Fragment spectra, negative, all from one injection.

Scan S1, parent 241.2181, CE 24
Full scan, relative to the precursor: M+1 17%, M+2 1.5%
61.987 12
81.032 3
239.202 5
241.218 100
Ion formula probably C15H29O2-. Observed at 482 s.

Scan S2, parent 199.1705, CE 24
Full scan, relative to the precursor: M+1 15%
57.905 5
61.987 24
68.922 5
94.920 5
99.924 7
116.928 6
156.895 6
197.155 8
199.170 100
Ion formula probably C12H23O2-. This scan alone may not settle the call. Observed at 482 s.

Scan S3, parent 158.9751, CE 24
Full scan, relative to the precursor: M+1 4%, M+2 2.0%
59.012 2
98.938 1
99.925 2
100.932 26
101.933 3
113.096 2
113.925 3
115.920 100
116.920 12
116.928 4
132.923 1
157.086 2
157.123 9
Likely inorganic or metal-containing ion. (p = 0.80). Observed at 483 s.

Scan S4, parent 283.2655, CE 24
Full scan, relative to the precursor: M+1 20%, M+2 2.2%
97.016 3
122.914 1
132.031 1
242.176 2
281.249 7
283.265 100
Ion formula probably C18H35O2-. Observed at 485 s.

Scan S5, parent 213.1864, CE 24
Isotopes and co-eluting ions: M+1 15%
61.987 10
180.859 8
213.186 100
Ion formula probably C13H25O2-. This scan alone may not settle the call. Observed at 486 s.

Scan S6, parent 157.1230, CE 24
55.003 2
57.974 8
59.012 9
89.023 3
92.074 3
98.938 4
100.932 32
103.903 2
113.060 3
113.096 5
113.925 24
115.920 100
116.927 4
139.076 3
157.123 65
Ion formula probably C9H17O2-. Much of the strong signal is not assigned to this ion. The spectrum may be mixed. Observed at 486 s.

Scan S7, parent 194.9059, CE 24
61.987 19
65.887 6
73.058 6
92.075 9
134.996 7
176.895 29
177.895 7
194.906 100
Likely inorganic or metal-containing ion. (p = 0.80). Observed at 487 s.

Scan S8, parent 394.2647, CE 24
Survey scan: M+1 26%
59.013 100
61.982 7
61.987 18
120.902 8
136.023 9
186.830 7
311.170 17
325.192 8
Formula candidates: C19H40NO5S- (62% of fragment height). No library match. Observed at 488 s.

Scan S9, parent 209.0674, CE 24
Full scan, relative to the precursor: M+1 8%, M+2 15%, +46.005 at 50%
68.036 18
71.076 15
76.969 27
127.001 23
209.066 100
Likely inorganic or metal-containing ion. This scan alone may not settle the call. (p = 0.78). Observed at 488 s.

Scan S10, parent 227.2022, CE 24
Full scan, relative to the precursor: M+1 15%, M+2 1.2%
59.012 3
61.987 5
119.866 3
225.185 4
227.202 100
Ion formula C14H27O2-; adduct and structure open. This scan alone may not settle the call. Observed at 490 s.

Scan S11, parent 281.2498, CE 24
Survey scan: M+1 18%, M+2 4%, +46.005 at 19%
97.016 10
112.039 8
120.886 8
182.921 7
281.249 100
Ion formula probably C18H33O2-. This scan alone may not settle the call. Observed at 490 s.

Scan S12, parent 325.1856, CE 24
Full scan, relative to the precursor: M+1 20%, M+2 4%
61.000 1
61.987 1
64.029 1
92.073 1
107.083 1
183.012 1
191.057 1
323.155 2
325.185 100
Ion formula probably C18H29O3S-. This scan alone may not settle the call. Observed at 491 s.

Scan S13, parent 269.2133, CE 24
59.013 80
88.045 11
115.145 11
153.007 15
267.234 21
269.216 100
Formula candidates: C16H29O3- (37% of fragment height). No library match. The spectrum may be mixed. Observed at 491 s.

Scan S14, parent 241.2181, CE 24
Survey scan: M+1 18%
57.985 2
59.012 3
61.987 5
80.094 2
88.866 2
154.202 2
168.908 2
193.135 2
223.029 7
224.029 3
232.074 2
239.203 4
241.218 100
Ion formula probably C15H29O2-. This scan alone may not settle the call. Observed at 492 s.

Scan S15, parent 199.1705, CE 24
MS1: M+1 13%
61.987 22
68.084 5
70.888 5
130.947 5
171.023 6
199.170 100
Ion formula probably C12H23O2-. Observed at 493 s.

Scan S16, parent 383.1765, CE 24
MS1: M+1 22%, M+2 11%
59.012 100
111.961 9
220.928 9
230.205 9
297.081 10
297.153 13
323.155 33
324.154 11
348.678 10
Losses from the precursor: C2H4O2 to 323.155. Formula candidates: C25H23N2O2- (68% of fragment height). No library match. Observed at 494 s.

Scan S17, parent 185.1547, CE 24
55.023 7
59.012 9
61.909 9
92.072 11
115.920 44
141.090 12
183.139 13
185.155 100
Formula: undetermined. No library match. The spectrum may be mixed. Observed at 494 s.

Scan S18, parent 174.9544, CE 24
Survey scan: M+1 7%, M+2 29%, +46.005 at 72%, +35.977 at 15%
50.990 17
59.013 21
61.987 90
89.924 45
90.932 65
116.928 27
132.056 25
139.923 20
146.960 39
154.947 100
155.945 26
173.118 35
Likely inorganic or metal-containing ion. (p = 0.80). Observed at 497 s.

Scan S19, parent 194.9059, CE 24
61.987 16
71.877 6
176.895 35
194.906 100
Likely inorganic or metal-containing ion. This scan alone may not settle the call. (p = 0.78). Observed at 497 s.

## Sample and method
Organism: Homo sapiens
Mass spectrometer: Thermo Q Exactive Orbitrap
Strain: K562
Material: cultured cells
Genotype: IFITM3 overexpression
Sample: chromatography: Reversed phase; ACQUITY UPLC HSS T3 (150 x 2.1mm,1.8um); group: K562 Oe-IFITM3
Title: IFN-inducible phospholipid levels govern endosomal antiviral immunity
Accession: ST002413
